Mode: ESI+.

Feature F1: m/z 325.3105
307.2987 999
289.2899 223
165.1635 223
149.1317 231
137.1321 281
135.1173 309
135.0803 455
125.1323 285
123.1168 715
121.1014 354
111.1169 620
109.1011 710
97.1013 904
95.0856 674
C21H41O2+; most likely C21H40O2 as [M+H]+. No structure assigned. Likely class: Fatty Acyls. RT = 32.4 min.
Annotated peaks: 95.0856 C7H11+; 97.1013 C7H13+; 109.1011 C8H13+; 111.1169 C8H15+; 121.1014 C9H13+; 123.1168 C9H15+; 125.1323 C9H17+; 135.1173 C10H15+ (loss of C11H26O2); 137.1321 C10H17+ (loss of C11H24O2); 149.1317 C11H17+ (loss of C10H24O2); 165.1635 C12H21+ (loss of C9H20O2); 289.2899 C21H37+ (loss of 2 H2O); 307.2987 C21H39O+ (loss of H2O)

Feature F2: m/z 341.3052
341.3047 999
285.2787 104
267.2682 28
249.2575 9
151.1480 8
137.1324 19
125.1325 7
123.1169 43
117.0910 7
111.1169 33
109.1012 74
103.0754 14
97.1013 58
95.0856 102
Probably MG 18:0, C21H42O4, as [M+H-H2O]+. RT = 32.5 min.
Annotated peaks: 95.0856 C7H11+; 97.1013 C7H13+; 103.0754 C5H11O2+; 109.1012 C8H13+; 111.1169 C8H15+; 117.0910 C6H13O2+; 123.1169 C9H15+; 125.1325 C9H17+; 137.1324 C10H17+; 151.1480 C11H19+ (loss of C10H22O3); 249.2575 C18H33+ (loss of C3H8O3); 267.2682 C18H35O+ (loss of C3H6O2); 285.2787 C18H37O2+ (loss of C3H4O); 341.3047 C21H41O3+ (precursor)

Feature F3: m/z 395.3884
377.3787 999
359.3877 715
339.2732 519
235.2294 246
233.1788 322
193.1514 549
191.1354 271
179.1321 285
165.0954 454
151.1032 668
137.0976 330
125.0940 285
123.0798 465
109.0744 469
Best ion formula, uncertain: C26H51O2+. Much of the strong signal is not assigned to this ion. RT = 32.6 min

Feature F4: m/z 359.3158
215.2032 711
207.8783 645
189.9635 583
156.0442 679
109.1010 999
Best ion formula, uncertain: C21H43O4+. RT = 32.6 min

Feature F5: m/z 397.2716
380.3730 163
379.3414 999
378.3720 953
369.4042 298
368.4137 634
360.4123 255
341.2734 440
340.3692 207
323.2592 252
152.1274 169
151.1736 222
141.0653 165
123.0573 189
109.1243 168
Best ion formula, uncertain: C21H42KO4+. Another ion of the same compound would help confirm this. RT = 32.7 min

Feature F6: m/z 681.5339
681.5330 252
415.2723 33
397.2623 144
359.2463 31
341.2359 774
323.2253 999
Ranked ion formulas (unconfirmed): C37H79O6P2+ (96% of fragment height); C39H74N2O5P+ (96% of fragment height). The first would be C37H78O6P2 as [M+H]+. If C37H79O6P2+: fragments: 397.2623 C19H43O4P2+, 341.2359 C16H39O3P2+. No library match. RT = 32.8 min

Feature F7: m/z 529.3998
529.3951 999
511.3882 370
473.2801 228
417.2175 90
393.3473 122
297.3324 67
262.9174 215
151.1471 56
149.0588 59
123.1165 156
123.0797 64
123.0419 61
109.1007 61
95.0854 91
Precursor loses H2O to 511.3882. Fragments with one fitting formula: 123.1165 C9H15+, 109.1007 C8H13+, 95.0854 C7H11+. No confident formula. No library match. RT = 32.9 min

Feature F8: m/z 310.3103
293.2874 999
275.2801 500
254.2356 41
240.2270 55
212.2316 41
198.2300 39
Best ion formula, uncertain: C20H40NO+. RT = 32.9 min

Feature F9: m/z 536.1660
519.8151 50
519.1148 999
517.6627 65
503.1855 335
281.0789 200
Reads as siloxane background ion. This scan alone may not settle the call. RT = 33.2 min

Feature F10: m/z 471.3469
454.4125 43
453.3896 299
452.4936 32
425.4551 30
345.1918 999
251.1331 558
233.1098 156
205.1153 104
Best ion formula, uncertain: C30H47O4+. Much of the strong signal is not assigned to this ion. RT = 33.2 min

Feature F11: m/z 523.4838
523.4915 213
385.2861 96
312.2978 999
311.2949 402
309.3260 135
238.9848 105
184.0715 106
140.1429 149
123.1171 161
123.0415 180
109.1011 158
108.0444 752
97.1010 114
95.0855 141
Fragments with one fitting formula: 140.1429 C9H18N+, 123.1171 C9H15+, 109.1011 C8H13+, 97.1010 C7H13+, 95.0855 C7H11+. No confident formula. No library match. RT = 33.3 min

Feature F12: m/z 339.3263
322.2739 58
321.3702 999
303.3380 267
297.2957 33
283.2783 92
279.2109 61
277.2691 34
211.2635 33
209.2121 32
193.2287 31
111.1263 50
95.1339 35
Best ion formula, uncertain: C22H43O2+. Much of the strong signal is not assigned to this ion. RT = 33.5 min

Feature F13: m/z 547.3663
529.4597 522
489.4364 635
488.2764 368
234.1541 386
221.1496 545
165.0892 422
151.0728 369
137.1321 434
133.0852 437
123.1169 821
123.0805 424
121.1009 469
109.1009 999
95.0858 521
Fragments with one fitting formula: 137.1321 C10H17+, 123.1169 C9H15+, 121.1009 C9H13+, 109.1009 C8H13+, 95.0858 C7H11+. No confident formula. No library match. RT = 33.6 min

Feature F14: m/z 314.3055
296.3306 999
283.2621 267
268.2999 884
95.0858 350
Best ion formula, uncertain: C19H40NO2+. RT = 33.6 min.
Annotated peaks: 95.0858 C7H11+; 268.2999 C18H38N+ (loss of CH2O2); 283.2621 C18H35O2+ (loss of CH5N)

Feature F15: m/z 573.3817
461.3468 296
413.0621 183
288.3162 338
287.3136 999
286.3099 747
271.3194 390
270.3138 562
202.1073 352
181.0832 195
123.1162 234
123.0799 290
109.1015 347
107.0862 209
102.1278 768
Fragments with one fitting formula: 123.1162 C9H15+, 109.1015 C8H13+, 107.0862 C8H11+, 102.1278 C6H16N+. No confident formula. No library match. RT = 33.7 min

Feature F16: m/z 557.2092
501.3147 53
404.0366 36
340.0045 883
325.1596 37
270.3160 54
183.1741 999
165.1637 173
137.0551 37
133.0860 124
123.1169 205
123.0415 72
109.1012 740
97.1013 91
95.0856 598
Fragments with one fitting formula: 165.1637 C12H21+, 123.1169 C9H15+, 109.1012 C8H13+, 97.1013 C7H13+, 95.0856 C7H11+. No confident formula. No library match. RT = 33.9 min

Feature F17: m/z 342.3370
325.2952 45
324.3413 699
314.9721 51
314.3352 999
Ion formula C21H44NO2+; adduct and structure open. This scan alone may not settle the call. Much of the strong signal is not assigned to this ion. RT = 34.2 min

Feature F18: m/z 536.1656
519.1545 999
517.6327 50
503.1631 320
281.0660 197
Reads as siloxane background ion. This scan alone may not settle the call. RT = 34.3 min

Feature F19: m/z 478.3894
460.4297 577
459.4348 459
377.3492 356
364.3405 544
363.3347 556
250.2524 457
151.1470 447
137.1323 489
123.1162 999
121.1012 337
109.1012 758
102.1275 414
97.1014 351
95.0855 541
Best ion formula, uncertain: C29H52NO4+. RT = 34.4 min.
Annotated peaks: 95.0855 C7H11+; 97.1014 C7H13+; 102.1275 C6H16N+; 109.1012 C8H13+; 121.1012 C9H13+; 123.1162 C9H15+; 137.1323 C10H17+; 151.1470 C11H19+; 250.2524 C17H32N+

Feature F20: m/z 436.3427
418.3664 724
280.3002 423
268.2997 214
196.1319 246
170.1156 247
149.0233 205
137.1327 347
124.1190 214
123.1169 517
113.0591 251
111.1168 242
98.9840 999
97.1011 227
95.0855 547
Fragments with one fitting formula: 137.1327 C10H17+, 123.1169 C9H15+, 111.1168 C8H15+, 97.1011 C7H13+, 95.0855 C7H11+. No confident formula. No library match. RT = 34.5 min

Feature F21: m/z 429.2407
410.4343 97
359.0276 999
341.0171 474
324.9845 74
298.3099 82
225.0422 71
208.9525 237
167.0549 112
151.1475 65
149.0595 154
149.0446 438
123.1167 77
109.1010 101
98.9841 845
Reads as siloxane background ion. RT = 34.6 min

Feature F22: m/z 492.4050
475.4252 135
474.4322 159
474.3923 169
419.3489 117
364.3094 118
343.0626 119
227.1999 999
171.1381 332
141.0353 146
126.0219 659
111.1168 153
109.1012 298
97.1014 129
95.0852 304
Best ion formula, uncertain: C30H54NO4+. The call may need more than this one scan. RT = 34.7 min.
Annotated peaks: 95.0852 C7H11+; 97.1014 C7H13+; 109.1012 C8H13+; 111.1168 C8H15+; 171.1381 C10H19O2+; 227.1999 C14H27O2+; 419.3489 C27H47O3+ (loss of C3H7NO); 474.3923 C30H52NO3+ (loss of H2O)
Candidates for C30H50O4 [M+NH4]+, with the chance of each: eichlerianic acid, C=C(C)C1CCC2(C)C(CCC3C(C4(C)CCC(C(C)(C)O)O4)CCC32C)C1(C)CCC(=O)O: 18%; other: 82%

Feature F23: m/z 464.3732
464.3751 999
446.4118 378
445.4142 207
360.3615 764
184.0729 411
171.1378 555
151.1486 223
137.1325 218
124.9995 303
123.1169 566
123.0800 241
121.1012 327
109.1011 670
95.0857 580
Ranked ion formulas (unconfirmed): C28H50NO4+ (81% of fragment height). The first would be C28H49NO4 as [M+H]+. If C28H50NO4+: peaks explained: 360.3615 C25H46N+, 171.1378 C10H19O2+, 151.1486 C11H19+, 137.1325 C10H17+, 123.1169 C9H15+, 123.0800 C8H11O+, 121.1012 C9H13+, 109.1011 C8H13+, 95.0857 C7H11+. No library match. RT = 34.8 min

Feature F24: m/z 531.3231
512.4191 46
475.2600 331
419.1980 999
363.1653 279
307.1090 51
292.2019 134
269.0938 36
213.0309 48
Best ion formula, uncertain: C31H48O5P+. RT = 34.9 min.
Annotated peaks: 213.0309 C9H10O4P+; 307.1090 C16H20O4P+; 419.1980 C23H32O5P+ (loss of C8H16); 475.2600 C27H40O5P+ (loss of C4H8)

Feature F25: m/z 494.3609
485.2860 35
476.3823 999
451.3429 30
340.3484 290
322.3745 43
Ion formula C25H53NO6P+; adduct and structure open. This scan alone may not settle the call. Much of the strong signal is not assigned to this ion. RT = 35.0 min

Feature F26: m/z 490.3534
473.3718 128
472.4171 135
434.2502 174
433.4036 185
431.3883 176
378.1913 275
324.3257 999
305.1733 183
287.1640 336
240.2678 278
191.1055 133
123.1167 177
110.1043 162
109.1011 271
Fragments with one fitting formula: 123.1167 C9H15+, 109.1011 C8H13+. Ranked ion formulas (unconfirmed): C29H48NO5+ (55% of fragment height). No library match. RT = 35.1 min

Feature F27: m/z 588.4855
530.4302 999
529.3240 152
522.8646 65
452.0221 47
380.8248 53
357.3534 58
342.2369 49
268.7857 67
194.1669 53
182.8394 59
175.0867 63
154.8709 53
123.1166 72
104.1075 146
Fragments with one fitting formula: 123.1166 C9H15+, 104.1075 C5H14NO+. No confident formula. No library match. RT = 35.2 min

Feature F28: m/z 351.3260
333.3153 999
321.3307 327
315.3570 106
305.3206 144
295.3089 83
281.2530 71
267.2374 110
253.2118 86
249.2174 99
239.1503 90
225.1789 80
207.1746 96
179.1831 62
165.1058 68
Best ion formula, uncertain: C23H43O2+. RT = 35.2 min.
Annotated peaks: 207.1746 C14H23O+ (loss of C9H20O); 305.3206 C22H41+ (loss of CH2O2); 333.3153 C23H41O+ (loss of H2O)

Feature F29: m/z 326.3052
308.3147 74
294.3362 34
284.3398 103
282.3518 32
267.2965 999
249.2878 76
Ion formula C20H40NO2+; adduct and structure open. Much of the strong signal is not assigned to this ion. RT = 35.6 min

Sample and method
Organism or sample type: Homo sapiens
MS platform: LTQ Orbitrap Velos
Study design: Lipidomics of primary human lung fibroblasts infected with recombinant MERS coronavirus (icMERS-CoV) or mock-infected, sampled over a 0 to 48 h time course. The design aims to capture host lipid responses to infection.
Run details: time: 36 h; material: primary lung fibroblasts; method: lipidomics LC-MS/MS, HSST3 column, positive mode; treatment: mock infection (control)
Dataset: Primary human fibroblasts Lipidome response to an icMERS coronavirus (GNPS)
